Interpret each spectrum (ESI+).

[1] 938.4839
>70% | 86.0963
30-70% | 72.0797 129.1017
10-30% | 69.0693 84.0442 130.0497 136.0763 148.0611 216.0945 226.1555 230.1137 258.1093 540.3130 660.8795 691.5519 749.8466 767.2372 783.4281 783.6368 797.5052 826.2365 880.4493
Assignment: Fragments with one fitting formula: 136.0763 C8H10NO+, 130.0497 C5H8NO3+, 86.0963 C5H12N+, 84.0442 C4H6NO+, 69.0693 C5H9+. Observed at 11.5 min.

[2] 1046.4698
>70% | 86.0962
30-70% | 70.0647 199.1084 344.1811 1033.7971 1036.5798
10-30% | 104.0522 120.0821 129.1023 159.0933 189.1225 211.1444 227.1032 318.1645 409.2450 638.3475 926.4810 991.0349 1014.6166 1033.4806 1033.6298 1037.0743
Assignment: Fragments with one fitting formula: 129.1023 C6H13N2O+, 86.0962 C5H12N+, 70.0647 C4H8N+. Observed at 11.3 min.

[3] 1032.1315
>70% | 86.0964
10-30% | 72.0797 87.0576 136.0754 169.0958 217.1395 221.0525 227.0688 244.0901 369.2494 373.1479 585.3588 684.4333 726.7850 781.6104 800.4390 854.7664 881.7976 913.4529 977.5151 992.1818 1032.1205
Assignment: Fragments with one fitting formula: 86.0964 C5H12N+. Observed at 11.5 min.

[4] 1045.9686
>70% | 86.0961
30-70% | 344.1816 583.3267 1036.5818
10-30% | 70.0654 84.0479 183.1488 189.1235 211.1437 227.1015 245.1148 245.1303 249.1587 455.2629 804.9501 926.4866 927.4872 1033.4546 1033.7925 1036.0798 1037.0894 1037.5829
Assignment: Fragments with one fitting formula: 86.0961 C5H12N+, 70.0654 C4H8N+. Observed at 11.3 min.

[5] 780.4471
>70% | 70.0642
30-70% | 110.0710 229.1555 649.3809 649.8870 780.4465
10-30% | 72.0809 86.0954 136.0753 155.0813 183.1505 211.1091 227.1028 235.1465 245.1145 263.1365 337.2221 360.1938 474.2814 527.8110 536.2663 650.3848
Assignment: Fragments with one fitting formula: 110.0710 C5H8N3+, 72.0809 C4H10N+. Observed at 11.3 min.

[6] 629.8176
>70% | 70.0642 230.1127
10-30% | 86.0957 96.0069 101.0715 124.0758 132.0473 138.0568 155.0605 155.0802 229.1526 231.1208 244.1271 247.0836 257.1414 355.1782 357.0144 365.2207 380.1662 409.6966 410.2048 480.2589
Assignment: Fragments with one fitting formula: 124.0758 C7H10NO+, 101.0715 C4H9N2O+. Observed at 11.6 min.

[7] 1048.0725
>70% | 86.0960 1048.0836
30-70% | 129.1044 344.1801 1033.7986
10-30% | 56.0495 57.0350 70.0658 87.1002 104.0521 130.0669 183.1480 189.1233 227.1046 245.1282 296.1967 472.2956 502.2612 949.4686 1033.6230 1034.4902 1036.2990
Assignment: Fragments with one fitting formula: 86.0960 C5H12N+, 70.0658 C4H8N+, 56.0495 C3H6N+. Observed at 11.3 min.

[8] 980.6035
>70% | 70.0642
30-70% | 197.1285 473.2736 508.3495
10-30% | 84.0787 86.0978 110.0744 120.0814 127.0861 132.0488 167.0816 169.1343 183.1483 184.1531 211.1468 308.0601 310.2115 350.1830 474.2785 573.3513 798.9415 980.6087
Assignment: Fragments with one fitting formula: 169.1343 C9H17N2O+, 167.0816 C8H11N2O2+, 120.0814 C8H10N+. Observed at 11.4 min.

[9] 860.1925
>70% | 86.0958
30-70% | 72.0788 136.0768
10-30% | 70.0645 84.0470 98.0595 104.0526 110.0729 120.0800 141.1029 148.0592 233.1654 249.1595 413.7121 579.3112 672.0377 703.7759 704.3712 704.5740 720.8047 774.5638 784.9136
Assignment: Fragments with one fitting formula: 141.1029 C7H13N2O+, 86.0958 C5H12N+, 70.0645 C4H8N+. Observed at 11.4 min.

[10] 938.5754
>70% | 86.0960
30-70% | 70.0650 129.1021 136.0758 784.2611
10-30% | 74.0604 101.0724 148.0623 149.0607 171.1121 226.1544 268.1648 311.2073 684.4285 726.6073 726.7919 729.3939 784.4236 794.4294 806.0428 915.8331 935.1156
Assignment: Fragments with one fitting formula: 136.0758 C8H10NO+, 129.1021 C6H13N2O+, 86.0960 C5H12N+, 74.0604 C3H8NO+, 70.0650 C4H8N+. Observed at 11.5 min.

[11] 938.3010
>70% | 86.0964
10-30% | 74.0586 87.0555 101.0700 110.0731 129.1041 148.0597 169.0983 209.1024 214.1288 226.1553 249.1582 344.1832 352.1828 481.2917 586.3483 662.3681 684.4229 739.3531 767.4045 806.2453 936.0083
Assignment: Fragments with one fitting formula: 87.0555 C3H7N2O+, 86.0964 C5H12N+. Observed at 11.5 min.

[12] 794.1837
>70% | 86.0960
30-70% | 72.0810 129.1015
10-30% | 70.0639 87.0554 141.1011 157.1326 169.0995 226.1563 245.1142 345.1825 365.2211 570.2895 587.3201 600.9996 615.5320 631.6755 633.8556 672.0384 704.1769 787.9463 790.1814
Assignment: Fragments with one fitting formula: 87.0554 C3H7N2O+, 86.0960 C5H12N+, 72.0810 C4H10N+. Observed at 11.5 min.

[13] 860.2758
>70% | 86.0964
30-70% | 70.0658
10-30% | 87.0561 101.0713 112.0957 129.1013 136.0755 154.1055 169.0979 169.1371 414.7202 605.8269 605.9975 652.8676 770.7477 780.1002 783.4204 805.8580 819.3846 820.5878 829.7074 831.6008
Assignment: Fragments with one fitting formula: 101.0713 C4H9N2O+, 86.0964 C5H12N+, 70.0658 C4H8N+. Observed at 11.4 min.

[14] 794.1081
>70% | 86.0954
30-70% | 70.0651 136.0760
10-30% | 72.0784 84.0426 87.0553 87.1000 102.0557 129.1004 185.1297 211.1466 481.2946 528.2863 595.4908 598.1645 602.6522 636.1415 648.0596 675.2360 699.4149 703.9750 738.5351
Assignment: Fragments with one fitting formula: 136.0760 C8H10NO+, 102.0557 C4H8NO2+, 87.0553 C3H7N2O+, 70.0651 C4H8N+. Observed at 11.5 min.

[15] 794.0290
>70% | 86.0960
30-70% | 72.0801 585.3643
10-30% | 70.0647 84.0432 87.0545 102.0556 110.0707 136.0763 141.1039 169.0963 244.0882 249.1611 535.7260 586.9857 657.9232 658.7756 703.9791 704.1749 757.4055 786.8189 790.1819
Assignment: Fragments with one fitting formula: 136.0763 C8H10NO+, 110.0707 C5H8N3+, 102.0556 C4H8NO2+, 86.0960 C5H12N+, 70.0647 C4H8N+. Observed at 11.5 min.

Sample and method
Source: Pseudomonas aeruginosa
Mass spectrometer: timsTOF Pro
Sample metadata: extract: methanol; strain: isolate ZG8510487; medium: LB medium; method: reversed-phase C18 LC-MS, ESI positive, timsTOF Pro; time: grown to OD600 about 2; material: bacterial cell pellet
Study: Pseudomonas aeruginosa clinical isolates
